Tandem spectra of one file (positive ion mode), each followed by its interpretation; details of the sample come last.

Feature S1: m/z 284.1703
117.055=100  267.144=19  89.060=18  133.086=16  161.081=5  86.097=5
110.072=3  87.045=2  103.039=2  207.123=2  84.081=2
[M+NH4]+ of C11H22O7; best candidate, uncertain: COC(=O)COCCOCCOCCOCCO. Class: Carboxylic acids and derivatives. It comes off at 3.2 min.
Chance of each structure for C11H22O7 [M+NH4]+: COC(=O)COCCOCCOCCOCCO, p=0.69; other, p=0.31
Peak assignments: 89.060 C4H9O2+; 117.055 C5H9O3+; 267.144 C11H23O7+

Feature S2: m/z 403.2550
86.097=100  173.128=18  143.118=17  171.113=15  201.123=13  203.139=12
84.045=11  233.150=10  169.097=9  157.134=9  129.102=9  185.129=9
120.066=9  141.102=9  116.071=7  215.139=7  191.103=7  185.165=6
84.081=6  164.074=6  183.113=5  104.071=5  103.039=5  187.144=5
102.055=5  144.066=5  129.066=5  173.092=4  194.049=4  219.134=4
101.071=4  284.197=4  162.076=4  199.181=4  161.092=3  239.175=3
Ion formula probably C18H35N4O6+. It comes off at 3.4 min.
Peak assignments: 84.045 C4H6NO+; 84.081 C5H10N+; 86.097 C5H12N+; 101.071 C4H9N2O+; 102.055 C4H8NO2+; 103.039 C4H7O3+; 104.071 C4H10NO2+; 116.071 C5H10NO2+; 120.066 C4H10NO3+; 129.066 C5H9N2O2+; 129.102 C6H13N2O+; 141.102 C7H13N2O+; 143.118 C7H15N2O+; 144.066 C6H10NO3+; 157.134 C8H17N2O+; 169.097 C8H13N2O2+; 171.113 C8H15N2O2+; 173.092 C7H13N2O3+; 173.128 C8H17N2O2+; 183.113 C9H15N2O2+; 185.129 C9H17N2O2+; 185.165 C10H21N2O+; 187.144 C9H19N2O2+; 191.103 C7H15N2O4+; 201.123 C9H17N2O3+; 203.139 C9H19N2O3+; 215.139 C10H19N2O3+; 219.134 C9H19N2O4+; 233.150 C10H21N2O4+

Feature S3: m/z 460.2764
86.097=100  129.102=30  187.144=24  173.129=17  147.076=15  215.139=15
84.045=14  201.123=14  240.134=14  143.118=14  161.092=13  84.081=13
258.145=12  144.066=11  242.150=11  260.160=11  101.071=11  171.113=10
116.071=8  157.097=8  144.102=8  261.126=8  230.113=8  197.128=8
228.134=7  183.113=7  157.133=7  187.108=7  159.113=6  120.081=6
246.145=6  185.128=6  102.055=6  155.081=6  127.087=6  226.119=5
Ion C20H38N5O7+, likely [M+H]+ of C20H37N5O7; structure open. It comes off at 3.4 min.
Peak assignments: 84.045 C4H6NO+; 84.081 C5H10N+; 86.097 C5H12N+; 101.071 C4H9N2O+; 102.055 C4H8NO2+; 116.071 C5H10NO2+; 120.081 C8H10N+; 127.087 C6H11N2O+; 129.102 C6H13N2O+; 143.118 C7H15N2O+; 144.066 C6H10NO3+; 144.102 C7H14NO2+; 147.076 C5H11N2O3+; 155.081 C7H11N2O2+; 157.097 C7H13N2O2+; 157.133 C8H17N2O+; 159.113 C7H15N2O2+; 161.092 C6H13N2O3+; 171.113 C8H15N2O2+; 173.129 C8H17N2O2+; 183.113 C9H15N2O2+; 185.128 C9H17N2O2+; 187.108 C8H15N2O3+; 187.144 C9H19N2O2+; 197.128 C10H17N2O2+; 201.123 C9H17N2O3+; 215.139 C10H19N2O3+; 226.119 C10H16N3O3+; 228.134 C10H18N3O3+; 230.113 C9H16N3O4+; 240.134 C11H18N3O3+; 242.150 C11H20N3O3+; 246.145 C10H20N3O4+; 258.145 C11H20N3O4+; 260.160 C11H22N3O4+

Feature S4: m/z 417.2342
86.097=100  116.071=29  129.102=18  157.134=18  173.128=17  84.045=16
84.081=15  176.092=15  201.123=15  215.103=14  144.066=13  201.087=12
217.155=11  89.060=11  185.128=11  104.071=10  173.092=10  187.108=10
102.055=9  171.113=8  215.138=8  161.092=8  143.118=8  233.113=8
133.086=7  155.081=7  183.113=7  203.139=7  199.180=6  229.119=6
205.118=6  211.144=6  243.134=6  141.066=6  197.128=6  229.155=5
Ion C18H33N4O7+, likely [M+H]+ of C18H32N4O7; structure open. It comes off at 3.4 min.
Peak assignments: 84.045 C4H6NO+; 84.081 C5H10N+; 86.097 C5H12N+; 89.060 C4H9O2+; 102.055 C4H8NO2+; 104.071 C4H10NO2+; 116.071 C5H10NO2+; 129.102 C6H13N2O+; 141.066 C6H9N2O2+; 143.118 C7H15N2O+; 144.066 C6H10NO3+; 155.081 C7H11N2O2+; 157.134 C8H17N2O+; 161.092 C6H13N2O3+; 171.113 C8H15N2O2+; 173.092 C7H13N2O3+; 173.128 C8H17N2O2+; 176.092 C7H14NO4+; 183.113 C9H15N2O2+; 185.128 C9H17N2O2+; 187.108 C8H15N2O3+; 197.128 C10H17N2O2+; 199.180 C11H23N2O+; 201.087 C8H13N2O4+; 201.123 C9H17N2O3+; 203.139 C9H19N2O3+; 205.118 C8H17N2O4+; 211.144 C11H19N2O2+; 215.103 C9H15N2O4+; 215.138 C10H19N2O3+; 217.155 C10H21N2O3+; 229.119 C10H17N2O4+; 229.155 C11H21N2O3+; 233.113 C9H17N2O5+; 243.134 C11H19N2O4+

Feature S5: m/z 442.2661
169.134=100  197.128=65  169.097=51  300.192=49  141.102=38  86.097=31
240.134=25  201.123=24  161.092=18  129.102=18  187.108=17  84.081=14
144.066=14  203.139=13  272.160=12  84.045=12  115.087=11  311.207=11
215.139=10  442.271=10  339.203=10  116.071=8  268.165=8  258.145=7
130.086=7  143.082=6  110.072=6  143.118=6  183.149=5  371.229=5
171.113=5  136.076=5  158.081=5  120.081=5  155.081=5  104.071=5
Ion formula probably C20H36N5O6+. This ion alone may not settle the call. It comes off at 3.1 min.
Peak assignments: 84.045 C4H6NO+; 84.081 C5H10N+; 86.097 C5H12N+; 104.071 C4H10NO2+; 110.072 C5H8N3+; 115.087 C5H11N2O+; 116.071 C5H10NO2+; 120.081 C8H10N+; 129.102 C6H13N2O+; 130.086 C6H12NO2+; 136.076 C8H10NO+; 141.102 C7H13N2O+; 143.082 C6H11N2O2+; 143.118 C7H15N2O+; 144.066 C6H10NO3+; 155.081 C7H11N2O2+; 158.081 C7H12NO3+; 161.092 C6H13N2O3+; 169.097 C8H13N2O2+; 169.134 C9H17N2O+; 171.113 C8H15N2O2+; 183.149 C10H19N2O+; 187.108 C8H15N2O3+; 197.128 C10H17N2O2+; 201.123 C9H17N2O3+; 203.139 C9H19N2O3+; 215.139 C10H19N2O3+; 240.134 C11H18N3O3+; 258.145 C11H20N3O4+; 268.165 C13H22N3O3+; 272.160 C12H22N3O4+; 300.192 C14H26N3O4+; 311.207 C15H27N4O3+; 339.203 C16H27N4O4+; 371.229 C17H31N4O5+; 442.271 precursor

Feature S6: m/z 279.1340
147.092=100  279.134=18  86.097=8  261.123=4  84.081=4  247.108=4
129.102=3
[M+H]+ of C14H18N2O4, probably alpha-ribazole, Cc1cc2ncn(C3OC(CO)C(O)C3O)c2cc1C. Class: Nucleoside and nucleotide analogues. It comes off at 3.1 min.
Chance of each structure for C14H18N2O4 [M+H]+: alpha-ribazole, Cc1cc2ncn(C3OC(CO)C(O)C3O)c2cc1C, p=0.79; other, p=0.21
Peak assignments: 84.081 C5H10N+; 86.097 C5H12N+; 147.092 C9H11N2+ (piece *n1cnc2cc(C)c(C)cc21); 261.123 C14H17N2O3+; 279.134 precursor

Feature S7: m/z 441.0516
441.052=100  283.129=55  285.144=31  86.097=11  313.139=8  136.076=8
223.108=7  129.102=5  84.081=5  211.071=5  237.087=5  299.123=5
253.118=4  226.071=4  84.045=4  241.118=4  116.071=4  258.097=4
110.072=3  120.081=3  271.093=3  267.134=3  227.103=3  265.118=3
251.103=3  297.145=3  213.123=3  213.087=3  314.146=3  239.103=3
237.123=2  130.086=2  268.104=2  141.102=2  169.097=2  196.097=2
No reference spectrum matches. Formula: undetermined. Fragments with one fitting formula: 136.076 C8H10NO+, 129.102 C6H13N2O+, 120.081 C8H10N+, 116.071 C5H10NO2+, 110.072 C5H8N3+. It comes off at 3.2 min.

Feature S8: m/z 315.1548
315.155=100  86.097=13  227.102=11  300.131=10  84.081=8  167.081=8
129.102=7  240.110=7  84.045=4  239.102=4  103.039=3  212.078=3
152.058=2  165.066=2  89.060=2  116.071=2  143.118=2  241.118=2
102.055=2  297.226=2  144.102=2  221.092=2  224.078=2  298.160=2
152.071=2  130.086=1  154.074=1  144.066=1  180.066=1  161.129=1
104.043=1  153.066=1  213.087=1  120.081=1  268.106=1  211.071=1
Ion formula probably C14H23N2O6+. It comes off at 3.0 min.
Peak assignments: 84.045 C4H6NO+; 84.081 C5H10N+; 86.097 C5H12N+; 89.060 C4H9O2+; 102.055 C4H8NO2+; 103.039 C4H7O3+; 116.071 C5H10NO2+; 120.081 C8H10N+; 129.102 C6H13N2O+; 130.086 C6H12NO2+; 143.118 C7H15N2O+; 144.066 C6H10NO3+; 144.102 C7H14NO2+; 152.058 C7H8N2O2+•; 152.071 C8H10NO2+; 153.066 C7H9N2O2+; 154.074 C7H10N2O2+•; 161.129 C7H17N2O2+; 165.066 C8H9N2O2+; 167.081 C8H11N2O2+; 180.066 C9H10NO3+; 211.071 C9H11N2O4+; 213.087 C9H13N2O4+; 221.092 C11H13N2O3+; 227.102 C10H15N2O4+; 239.102 C11H15N2O4+; 240.110 C11H16N2O4+•; 241.118 C11H17N2O4+; 300.131 C13H20N2O6+•; 315.155 precursor

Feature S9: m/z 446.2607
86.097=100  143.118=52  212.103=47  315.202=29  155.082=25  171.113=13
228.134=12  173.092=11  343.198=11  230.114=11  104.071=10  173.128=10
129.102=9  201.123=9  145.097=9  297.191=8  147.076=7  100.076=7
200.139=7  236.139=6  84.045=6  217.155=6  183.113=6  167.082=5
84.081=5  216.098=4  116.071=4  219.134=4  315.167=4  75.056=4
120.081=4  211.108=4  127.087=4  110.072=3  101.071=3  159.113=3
Ion formula probably C19H36N5O7+. This spectrum alone may not be enough to confirm it. It comes off at 3.3 min.
Peak assignments: 75.056 C2H7N2O+; 84.045 C4H6NO+; 84.081 C5H10N+; 86.097 C5H12N+; 100.076 C5H10NO+; 104.071 C4H10NO2+; 116.071 C5H10NO2+; 129.102 C6H13N2O+; 143.118 C7H15N2O+; 147.076 C5H11N2O3+; 155.082 C7H11N2O2+; 167.082 C8H11N2O2+; 171.113 C8H15N2O2+; 173.092 C7H13N2O3+; 173.128 C8H17N2O2+; 183.113 C9H15N2O2+; 200.139 C9H18N3O2+; 201.123 C9H17N2O3+; 212.103 C9H14N3O3+; 216.098 C8H14N3O4+; 217.155 C10H21N2O3+; 219.134 C9H19N2O4+; 228.134 C10H18N3O3+; 230.114 C9H16N3O4+; 236.139 C12H18N3O2+; 315.167 C13H23N4O5+; 315.202 C14H27N4O4+; 343.198 C15H27N4O5+

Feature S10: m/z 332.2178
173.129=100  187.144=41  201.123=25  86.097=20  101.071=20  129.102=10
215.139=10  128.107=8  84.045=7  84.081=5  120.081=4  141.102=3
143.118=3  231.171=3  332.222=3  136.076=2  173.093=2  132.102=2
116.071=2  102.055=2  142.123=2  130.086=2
Ion C15H30N3O5+, likely [M+H]+ of C15H29N3O5; structure open. It comes off at 3.2 min.
Chance of each structure for C15H29N3O5 [M+H]+: Thr-Val-Leu, CC(C)CC(NC(=O)C(NC(=O)C(N)C(C)O)C(C)C)C(=O)O, p=0.20; Thr-Val-Ile, CCC(C)C(NC(=O)C(NC(=O)C(N)C(C)O)C(C)C)C(=O)O, p=0.14; other, p=0.66
Peak assignments: 84.045 C4H6NO+; 84.081 C5H10N+; 86.097 C5H12N+; 101.071 C4H9N2O+; 120.081 C8H10N+; 128.107 C7H14NO+; 129.102 C6H13N2O+; 173.129 C8H17N2O2+; 187.144 C9H19N2O2+; 201.123 C9H17N2O3+; 215.139 C10H19N2O3+; 332.222 precursor

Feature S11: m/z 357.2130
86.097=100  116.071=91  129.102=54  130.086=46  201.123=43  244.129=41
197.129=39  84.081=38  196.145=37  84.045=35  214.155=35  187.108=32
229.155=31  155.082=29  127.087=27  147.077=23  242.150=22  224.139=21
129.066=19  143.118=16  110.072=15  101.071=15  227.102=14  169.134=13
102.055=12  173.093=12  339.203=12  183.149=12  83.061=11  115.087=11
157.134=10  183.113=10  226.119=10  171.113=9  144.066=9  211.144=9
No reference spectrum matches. Formula: undetermined. Neutral losses: H2O to 339.203. Fragments with one fitting formula: 173.093 C7H13N2O3+, 171.113 C8H15N2O2+, 169.134 C9H17N2O+, 157.134 C8H17N2O+, 155.082 C7H11N2O2+, 147.077 C5H11N2O3+, 144.066 C6H10NO3+, 143.118 C7H15N2O+, 130.086 C6H12NO2+, 129.102 C6H13N2O+, 129.066 C5H9N2O2+, 127.087 C6H11N2O+, 116.071 C5H10NO2+, 115.087 C5H11N2O+, 110.072 C5H8N3+, 102.055 C4H8NO2+, 101.071 C4H9N2O+. It comes off at 2.9 min.

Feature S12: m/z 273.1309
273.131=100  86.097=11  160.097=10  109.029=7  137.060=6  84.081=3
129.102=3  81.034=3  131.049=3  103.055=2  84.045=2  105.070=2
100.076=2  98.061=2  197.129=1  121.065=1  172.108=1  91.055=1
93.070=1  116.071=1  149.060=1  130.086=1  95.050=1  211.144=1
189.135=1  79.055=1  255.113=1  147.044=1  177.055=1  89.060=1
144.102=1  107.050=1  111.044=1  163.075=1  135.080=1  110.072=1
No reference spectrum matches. Formula: undetermined. Fragments with one fitting formula: 172.108 C7H14N3O2+, 144.102 C7H14NO2+, 130.086 C6H12NO2+, 129.102 C6H13N2O+, 121.065 C8H9O+, 116.071 C5H10NO2+, 110.072 C5H8N3+, 107.050 C7H7O+, 105.070 C8H9+, 103.055 C8H7+, 100.076 C5H10NO+, 98.061 C5H8NO+, 95.050 C6H7O+, 93.070 C7H9+, 91.055 C7H7+. It comes off at 3.4 min.

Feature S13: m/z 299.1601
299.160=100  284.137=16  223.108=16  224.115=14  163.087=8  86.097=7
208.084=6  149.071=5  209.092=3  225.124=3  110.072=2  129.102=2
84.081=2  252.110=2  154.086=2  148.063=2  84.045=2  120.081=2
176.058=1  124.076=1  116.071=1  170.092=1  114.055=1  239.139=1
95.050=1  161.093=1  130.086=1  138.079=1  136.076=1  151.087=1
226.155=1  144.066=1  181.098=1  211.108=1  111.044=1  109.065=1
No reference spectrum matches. Tentative formulas, best first: C14H23N2O5+ (80% of fragment height). Fragments with one fitting formula: 154.086 C8H12NO2+, 129.102 C6H13N2O+, 124.076 C7H10NO+, 120.081 C8H10N+, 116.071 C5H10NO2+, 114.055 C5H8NO2+, 110.072 C5H8N3+. It comes off at 3.3 min.

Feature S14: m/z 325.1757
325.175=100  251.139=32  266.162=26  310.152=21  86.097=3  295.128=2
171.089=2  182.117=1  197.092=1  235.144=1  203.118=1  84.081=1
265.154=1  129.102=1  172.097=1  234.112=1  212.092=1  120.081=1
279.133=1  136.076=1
Ion C16H25N2O5+, likely [M+H]+ of C16H24N2O5; structure open. A better scan would help confirm this. It comes off at 3.4 min.
Chance of each structure for C16H24N2O5 [M+H]+: COC1=C(NC2=CCCCC2)CC(O)(CO)CC1=NCC(=O)O (in silico), p=0.12; other, p=0.88
Peak assignments: 86.097 C5H12N+; 182.117 C10H16NO2+; 197.092 C9H13N2O3+; 251.139 C13H19N2O3+; 266.162 C14H22N2O3+•; 295.128 C14H19N2O5+; 310.152 C15H22N2O5+•; 325.175 precursor

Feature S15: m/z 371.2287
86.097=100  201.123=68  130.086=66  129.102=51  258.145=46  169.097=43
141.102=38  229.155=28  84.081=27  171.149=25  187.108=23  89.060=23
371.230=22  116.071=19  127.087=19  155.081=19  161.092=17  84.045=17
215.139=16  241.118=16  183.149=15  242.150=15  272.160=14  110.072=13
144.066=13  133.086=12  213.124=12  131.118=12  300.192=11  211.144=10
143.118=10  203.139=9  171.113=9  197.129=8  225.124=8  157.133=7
Ion formula probably C17H31N4O5+. It comes off at 3.2 min.
Peak assignments: 84.045 C4H6NO+; 84.081 C5H10N+; 86.097 C5H12N+; 110.072 C5H8N3+; 116.071 C5H10NO2+; 127.087 C6H11N2O+; 129.102 C6H13N2O+; 130.086 C6H12NO2+; 131.118 C6H15N2O+; 141.102 C7H13N2O+; 143.118 C7H15N2O+; 144.066 C6H10NO3+; 155.081 C7H11N2O2+; 157.133 C8H17N2O+; 161.092 C6H13N2O3+; 169.097 C8H13N2O2+; 171.113 C8H15N2O2+; 171.149 C9H19N2O+; 183.149 C10H19N2O+; 187.108 C8H15N2O3+; 197.129 C10H17N2O2+; 201.123 C9H17N2O3+; 203.139 C9H19N2O3+; 211.144 C11H19N2O2+; 213.124 C10H17N2O3+; 215.139 C10H19N2O3+; 225.124 C11H17N2O3+; 229.155 C11H21N2O3+; 241.118 C11H17N2O4+; 242.150 C11H20N3O3+; 258.145 C11H20N3O4+; 272.160 C12H22N3O4+; 300.192 C14H26N3O4+; 371.230 precursor

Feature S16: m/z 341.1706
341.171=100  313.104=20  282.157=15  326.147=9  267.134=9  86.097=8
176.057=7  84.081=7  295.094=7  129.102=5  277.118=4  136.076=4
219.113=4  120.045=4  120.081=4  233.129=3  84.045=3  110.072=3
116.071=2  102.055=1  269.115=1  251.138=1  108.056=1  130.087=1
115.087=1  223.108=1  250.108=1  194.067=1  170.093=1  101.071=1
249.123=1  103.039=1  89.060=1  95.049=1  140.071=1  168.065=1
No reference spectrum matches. Formula: undetermined. Fragments with one fitting formula: 170.093 C7H12N3O2+, 136.076 C8H10NO+, 130.087 C6H12NO2+, 129.102 C6H13N2O+, 120.081 C8H10N+, 116.071 C5H10NO2+, 115.087 C5H11N2O+, 110.072 C5H8N3+, 108.056 C5H6N3+, 102.055 C4H8NO2+. It comes off at 3.0 min.

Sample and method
Source given for the study: environmental samples
MS platform: Q Exactive
Study design: Seawater dissolved organic matter from a California red tide event was profiled by LC-MS/MS in positive mode. Samples were acquired with standard data-dependent acquisition and with IODA-guided acquisition, across several sample types and sites with triplicate injections.
Sample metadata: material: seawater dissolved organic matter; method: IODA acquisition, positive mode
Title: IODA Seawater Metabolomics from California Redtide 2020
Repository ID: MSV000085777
